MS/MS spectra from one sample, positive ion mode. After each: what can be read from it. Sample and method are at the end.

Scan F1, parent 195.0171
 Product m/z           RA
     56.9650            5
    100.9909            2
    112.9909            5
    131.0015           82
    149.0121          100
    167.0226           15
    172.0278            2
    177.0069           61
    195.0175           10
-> Likely metal adduct ion. It comes off at 34 s.

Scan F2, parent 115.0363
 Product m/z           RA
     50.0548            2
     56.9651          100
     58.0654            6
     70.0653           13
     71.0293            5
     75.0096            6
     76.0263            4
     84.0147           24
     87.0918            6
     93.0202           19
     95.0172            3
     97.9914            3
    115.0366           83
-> Unassigned. It comes off at 34 s.

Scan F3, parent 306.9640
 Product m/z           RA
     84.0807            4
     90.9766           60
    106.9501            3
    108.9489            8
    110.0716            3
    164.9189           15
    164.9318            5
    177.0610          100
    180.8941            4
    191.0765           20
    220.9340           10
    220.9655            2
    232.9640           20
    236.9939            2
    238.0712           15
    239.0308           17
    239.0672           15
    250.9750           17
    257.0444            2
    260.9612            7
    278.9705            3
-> Likely inorganic or metal-containing ion. A better scan would help confirm this. It comes off at 34 s.

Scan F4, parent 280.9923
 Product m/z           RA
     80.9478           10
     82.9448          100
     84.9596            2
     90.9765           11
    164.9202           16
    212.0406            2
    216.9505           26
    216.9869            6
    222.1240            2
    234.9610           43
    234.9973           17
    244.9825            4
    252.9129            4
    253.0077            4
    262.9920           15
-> Likely inorganic or metal-containing ion. It comes off at 35 s.

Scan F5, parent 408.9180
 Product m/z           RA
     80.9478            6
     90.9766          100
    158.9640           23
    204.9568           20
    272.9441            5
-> Likely inorganic or metal-containing ion. It comes off at 35 s.

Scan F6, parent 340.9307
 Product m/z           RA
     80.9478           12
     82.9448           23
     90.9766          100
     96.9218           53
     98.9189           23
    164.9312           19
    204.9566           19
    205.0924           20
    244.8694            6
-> Likely inorganic or metal-containing ion. It comes off at 35 s.

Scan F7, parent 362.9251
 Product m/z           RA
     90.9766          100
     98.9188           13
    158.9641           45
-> Likely salt cluster ion: C5H5O10Na6+. It comes off at 35 s.

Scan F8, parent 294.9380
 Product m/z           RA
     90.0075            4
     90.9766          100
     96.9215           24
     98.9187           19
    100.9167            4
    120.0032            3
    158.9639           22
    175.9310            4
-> Likely inorganic or metal-containing ion. It comes off at 35 s.

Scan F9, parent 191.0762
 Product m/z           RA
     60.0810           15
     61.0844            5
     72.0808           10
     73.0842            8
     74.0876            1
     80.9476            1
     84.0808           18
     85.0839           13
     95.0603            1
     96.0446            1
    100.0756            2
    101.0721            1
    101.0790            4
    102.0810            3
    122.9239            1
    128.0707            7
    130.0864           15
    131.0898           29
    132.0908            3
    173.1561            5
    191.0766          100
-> Unassigned. It comes off at 36 s.

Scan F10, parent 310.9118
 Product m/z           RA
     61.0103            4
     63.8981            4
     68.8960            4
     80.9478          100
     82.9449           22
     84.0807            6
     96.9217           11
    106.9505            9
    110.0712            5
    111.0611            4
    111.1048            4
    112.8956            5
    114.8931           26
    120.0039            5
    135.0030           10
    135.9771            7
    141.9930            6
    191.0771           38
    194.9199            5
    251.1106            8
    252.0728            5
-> Likely inorganic or metal-containing ion. It comes off at 36 s.

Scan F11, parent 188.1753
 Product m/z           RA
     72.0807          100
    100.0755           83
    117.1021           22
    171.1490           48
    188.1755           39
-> [M+H]+ of C9H21N3O; best candidate, uncertain: N1-Acetylspermidine, CC(=O)NCCCNCCCCN. It comes off at 36 s.
Peak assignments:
- 72.0807 = C4H10N+
- 100.0755 = C5H10NO+ (C4H12N2 lost)
- 117.1021 = C5H13N2O+ (C4H9N lost)
- 171.1490 = C9H19N2O+ (NH3 lost)
- 188.1755 = precursor
Structure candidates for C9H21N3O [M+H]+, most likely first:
- N1-Acetylspermidine, CC(=O)NCCCNCCCCN 0.52
- N8-Acetylspermidine, CC(=O)NCCCCNCCCN 0.06
- something else 0.42

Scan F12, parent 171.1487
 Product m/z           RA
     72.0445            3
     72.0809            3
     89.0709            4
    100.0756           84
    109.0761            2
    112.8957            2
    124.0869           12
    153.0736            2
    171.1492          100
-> Likely formula C9H18N2O ([M+H]+, ion C9H19N2O+). It comes off at 37 s.
Peak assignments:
- 89.0709 = C3H9N2O+ (C6H10 lost)
- 100.0756 = C5H10NO+ (C4H9N lost)
- 171.1492 = precursor

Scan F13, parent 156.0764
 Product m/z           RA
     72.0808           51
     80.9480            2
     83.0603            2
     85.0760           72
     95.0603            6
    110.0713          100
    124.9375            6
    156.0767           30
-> Likely histidine, NC(Cc1c[nH]cn1)C(=O)O (C6H9N3O2, [M+H]+). It comes off at 37 s.
Peak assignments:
- 72.0808 = C4H10N+ (C2N2O2 lost)
- 85.0760 = C4H9N2+ (C2HNO2 lost)
- 95.0603 = C5H7N2+ (CH3NO2 lost)
- 110.0713 = C5H8N3+ histidine immonium
- 156.0767 = precursor
Structure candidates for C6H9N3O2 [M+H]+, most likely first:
- histidine, NC(Cc1c[nH]cn1)C(=O)O 0.86
- something else 0.14

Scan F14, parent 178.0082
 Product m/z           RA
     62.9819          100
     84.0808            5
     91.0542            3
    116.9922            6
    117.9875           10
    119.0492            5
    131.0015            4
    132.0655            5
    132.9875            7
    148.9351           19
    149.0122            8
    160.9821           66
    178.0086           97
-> Likely inorganic or metal-containing ion. It comes off at 38 s.

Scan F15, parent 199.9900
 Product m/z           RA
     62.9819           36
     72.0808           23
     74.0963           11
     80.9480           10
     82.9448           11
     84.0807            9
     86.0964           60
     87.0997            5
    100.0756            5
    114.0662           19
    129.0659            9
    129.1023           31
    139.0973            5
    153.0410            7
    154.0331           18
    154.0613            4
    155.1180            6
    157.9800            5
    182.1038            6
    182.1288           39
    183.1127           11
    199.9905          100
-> Not annotated. It comes off at 38 s.

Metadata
Organism or sample type: Nasua nasua
Instrument: Q Exactive
Material: feces
Extract: 50% methanol
Method: LC-MS/MS, Q Exactive, DDA
Data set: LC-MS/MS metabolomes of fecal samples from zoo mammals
Keywords: Feces
MassIVE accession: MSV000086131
